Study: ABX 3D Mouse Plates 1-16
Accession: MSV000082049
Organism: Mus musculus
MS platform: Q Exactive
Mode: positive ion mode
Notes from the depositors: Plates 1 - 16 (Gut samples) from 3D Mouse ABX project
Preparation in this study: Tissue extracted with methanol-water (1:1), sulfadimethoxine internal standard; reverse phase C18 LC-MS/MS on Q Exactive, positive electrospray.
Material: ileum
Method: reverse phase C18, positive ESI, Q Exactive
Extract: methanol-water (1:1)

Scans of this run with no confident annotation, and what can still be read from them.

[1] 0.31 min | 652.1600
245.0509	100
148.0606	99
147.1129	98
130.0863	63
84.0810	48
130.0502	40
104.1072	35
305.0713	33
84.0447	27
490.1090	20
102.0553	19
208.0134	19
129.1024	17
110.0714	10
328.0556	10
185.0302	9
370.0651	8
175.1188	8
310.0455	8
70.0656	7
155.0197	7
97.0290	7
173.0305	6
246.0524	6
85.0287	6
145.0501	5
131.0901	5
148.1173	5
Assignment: Mass differences fit C6H10O5 to 490.1090. Low-mass fragments fit 148.0606 C5H10NO4+, 147.1129 C6H15N2O2+, 130.0863 C6H12NO2+. No confident formula. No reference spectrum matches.

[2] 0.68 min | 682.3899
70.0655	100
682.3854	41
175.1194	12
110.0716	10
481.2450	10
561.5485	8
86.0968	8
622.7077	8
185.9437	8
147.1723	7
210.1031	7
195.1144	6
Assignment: Low-mass fragments fit 110.0716 C5H8N3+, 86.0968 C5H12N+, 70.0655 C4H8N+. No confident formula. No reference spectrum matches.

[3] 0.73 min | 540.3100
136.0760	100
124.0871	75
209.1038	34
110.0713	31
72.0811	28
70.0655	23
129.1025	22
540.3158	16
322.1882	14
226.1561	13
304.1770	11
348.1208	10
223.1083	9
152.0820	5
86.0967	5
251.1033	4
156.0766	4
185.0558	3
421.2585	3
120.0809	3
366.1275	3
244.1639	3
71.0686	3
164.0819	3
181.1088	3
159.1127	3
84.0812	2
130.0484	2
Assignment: Low-mass fragments fit 136.0760 C8H10NO+, 124.0871 C6H10N3+, 110.0713 C5H8N3+. No confident formula. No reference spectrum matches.

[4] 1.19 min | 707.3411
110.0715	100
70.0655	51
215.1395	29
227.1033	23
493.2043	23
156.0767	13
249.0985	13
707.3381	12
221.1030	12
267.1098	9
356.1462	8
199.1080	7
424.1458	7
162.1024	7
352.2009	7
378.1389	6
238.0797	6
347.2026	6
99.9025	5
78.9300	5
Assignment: Low-mass fragments fit 156.0767 C6H10N3O2+, 110.0715 C5H8N3+, 70.0655 C4H8N+. No confident formula. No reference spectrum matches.

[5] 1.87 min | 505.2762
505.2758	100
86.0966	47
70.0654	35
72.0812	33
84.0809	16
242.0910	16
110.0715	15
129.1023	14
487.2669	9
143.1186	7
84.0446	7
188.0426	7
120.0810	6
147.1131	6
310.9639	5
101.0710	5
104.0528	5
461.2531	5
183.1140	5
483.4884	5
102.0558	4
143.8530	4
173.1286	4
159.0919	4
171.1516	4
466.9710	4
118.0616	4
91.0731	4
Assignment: Mass differences fit H2O to 487.2669. Low-mass fragments fit 86.0966 C5H12N+, 72.0812 C4H10N+, 70.0654 C4H8N+. No confident formula. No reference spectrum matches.

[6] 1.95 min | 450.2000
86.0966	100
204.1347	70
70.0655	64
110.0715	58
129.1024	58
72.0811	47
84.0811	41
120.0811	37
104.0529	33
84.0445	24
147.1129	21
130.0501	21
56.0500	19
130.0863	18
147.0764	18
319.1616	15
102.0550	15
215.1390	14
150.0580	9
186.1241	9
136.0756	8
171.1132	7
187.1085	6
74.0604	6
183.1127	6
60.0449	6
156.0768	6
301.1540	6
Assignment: Low-mass fragments fit 110.0715 C5H8N3+, 86.0966 C5H12N+, 70.0655 C4H8N+. No confident formula. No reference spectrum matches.

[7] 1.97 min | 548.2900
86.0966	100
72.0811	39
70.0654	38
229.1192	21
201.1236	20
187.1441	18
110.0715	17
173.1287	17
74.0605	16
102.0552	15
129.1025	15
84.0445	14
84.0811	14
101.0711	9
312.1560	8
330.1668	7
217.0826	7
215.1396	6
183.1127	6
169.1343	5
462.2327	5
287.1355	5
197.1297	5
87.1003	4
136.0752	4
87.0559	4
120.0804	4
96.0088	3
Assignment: Low-mass fragments fit 86.0966 C5H12N+, 72.0811 C4H10N+, 70.0654 C4H8N+. Formula candidates: C27H42N5O5S+ 0.13. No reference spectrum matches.

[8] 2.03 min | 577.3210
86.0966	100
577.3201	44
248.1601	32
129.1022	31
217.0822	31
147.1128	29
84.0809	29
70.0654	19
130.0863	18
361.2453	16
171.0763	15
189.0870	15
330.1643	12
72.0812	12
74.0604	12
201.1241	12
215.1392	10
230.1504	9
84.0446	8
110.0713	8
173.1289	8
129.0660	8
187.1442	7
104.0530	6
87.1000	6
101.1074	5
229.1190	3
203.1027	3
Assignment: Best ion formula, uncertain: C24H45N6O10+. This ion alone may not settle the call. Confidence 0.68.

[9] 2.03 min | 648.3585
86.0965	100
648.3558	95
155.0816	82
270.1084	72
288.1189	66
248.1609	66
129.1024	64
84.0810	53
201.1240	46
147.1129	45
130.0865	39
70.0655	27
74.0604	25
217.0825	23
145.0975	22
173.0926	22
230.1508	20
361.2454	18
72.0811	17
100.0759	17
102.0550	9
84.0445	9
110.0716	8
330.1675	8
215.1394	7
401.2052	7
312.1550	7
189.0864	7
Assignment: Low-mass fragments fit 155.0816 C7H11N2O2+, 86.0965 C5H12N+, 84.0810 C5H10N+. No confident formula. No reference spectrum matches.

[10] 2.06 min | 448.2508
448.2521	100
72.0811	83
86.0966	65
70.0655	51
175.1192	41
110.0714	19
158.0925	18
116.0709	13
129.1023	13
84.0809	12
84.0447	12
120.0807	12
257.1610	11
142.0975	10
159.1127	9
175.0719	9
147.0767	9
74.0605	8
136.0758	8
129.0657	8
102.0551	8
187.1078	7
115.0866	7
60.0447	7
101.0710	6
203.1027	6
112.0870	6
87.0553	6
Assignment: Low-mass fragments fit 86.0966 C5H12N+, 72.0811 C4H10N+, 70.0655 C4H8N+. No confident formula. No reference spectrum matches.

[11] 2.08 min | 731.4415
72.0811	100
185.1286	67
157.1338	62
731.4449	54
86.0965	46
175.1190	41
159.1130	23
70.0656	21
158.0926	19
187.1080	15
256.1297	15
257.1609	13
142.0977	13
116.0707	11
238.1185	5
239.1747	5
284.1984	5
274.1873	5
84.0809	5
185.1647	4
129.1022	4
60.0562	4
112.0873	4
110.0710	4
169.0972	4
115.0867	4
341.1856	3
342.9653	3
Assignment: Best ion formula, uncertain: C31H59N10O10+. Confidence 0.65.

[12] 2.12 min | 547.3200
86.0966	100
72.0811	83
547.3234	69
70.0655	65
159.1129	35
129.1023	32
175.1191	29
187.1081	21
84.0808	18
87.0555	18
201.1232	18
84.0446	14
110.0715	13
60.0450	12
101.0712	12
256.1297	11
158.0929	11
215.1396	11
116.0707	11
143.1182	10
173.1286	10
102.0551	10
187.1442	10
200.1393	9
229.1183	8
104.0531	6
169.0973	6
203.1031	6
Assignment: Best ion formula, uncertain: C22H43N8O8+. This ion alone may not settle the call. Confidence 0.75.

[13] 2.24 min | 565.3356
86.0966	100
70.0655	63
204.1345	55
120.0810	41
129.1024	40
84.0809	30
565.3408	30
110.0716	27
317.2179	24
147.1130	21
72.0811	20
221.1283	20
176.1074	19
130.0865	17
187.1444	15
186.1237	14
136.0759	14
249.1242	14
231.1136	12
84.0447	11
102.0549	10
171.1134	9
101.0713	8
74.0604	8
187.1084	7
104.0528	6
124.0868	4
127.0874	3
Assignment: Low-mass fragments fit 120.0810 C8H10N+, 86.0966 C5H12N+, 70.0655 C4H8N+. Formula candidates: C27H45N6O7+ 0.10. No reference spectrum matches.

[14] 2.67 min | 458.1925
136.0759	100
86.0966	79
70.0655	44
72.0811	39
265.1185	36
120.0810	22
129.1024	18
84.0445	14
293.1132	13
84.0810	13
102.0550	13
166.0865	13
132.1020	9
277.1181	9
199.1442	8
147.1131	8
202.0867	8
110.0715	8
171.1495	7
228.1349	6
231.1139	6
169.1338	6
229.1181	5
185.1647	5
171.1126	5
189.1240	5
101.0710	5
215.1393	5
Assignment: Low-mass fragments fit 136.0759 C8H10NO+, 86.0966 C5H12N+, 70.0655 C4H8N+. Formula candidates: C23H28N3O7+ 0.72. The first would be C23H27N3O7 as [M+H]+. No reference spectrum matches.

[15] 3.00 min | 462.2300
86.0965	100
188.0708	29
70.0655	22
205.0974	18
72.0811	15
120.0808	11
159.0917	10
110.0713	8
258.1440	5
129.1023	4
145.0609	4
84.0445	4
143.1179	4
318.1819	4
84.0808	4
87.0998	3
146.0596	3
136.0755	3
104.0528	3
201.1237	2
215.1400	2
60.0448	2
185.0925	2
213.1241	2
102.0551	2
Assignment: Low-mass fragments fit 86.0965 C5H12N+, 72.0811 C4H10N+, 70.0655 C4H8N+. No confident formula. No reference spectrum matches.
